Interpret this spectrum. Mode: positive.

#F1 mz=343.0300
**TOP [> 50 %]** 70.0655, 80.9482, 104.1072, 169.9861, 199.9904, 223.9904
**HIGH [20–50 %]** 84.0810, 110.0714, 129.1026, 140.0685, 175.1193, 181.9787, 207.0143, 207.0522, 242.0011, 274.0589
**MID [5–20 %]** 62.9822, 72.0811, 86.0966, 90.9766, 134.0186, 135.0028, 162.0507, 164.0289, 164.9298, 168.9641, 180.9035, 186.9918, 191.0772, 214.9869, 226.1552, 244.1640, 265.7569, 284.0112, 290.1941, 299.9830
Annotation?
By mass alone: 129.1026 C6H13N2O+, 110.0714 C5H8N3+, 104.1072 C5H14NO+, 86.0966 C5H12N+, 84.0810 C5H10N+, 72.0811 C4H10N+, 70.0655 C4H8N+. tR 16 s.

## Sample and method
Organism: Mus musculus
Instrument: Q Exactive
Preparation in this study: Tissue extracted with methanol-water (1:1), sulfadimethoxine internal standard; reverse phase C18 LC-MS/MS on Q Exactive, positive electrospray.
Sample metadata: method: reverse phase C18, positive ESI, Q Exactive; material: gallbladder; extract: methanol-water (1:1)
Dataset: ABX 3D Mouse Plates 1-16
Keywords: 3DMouse
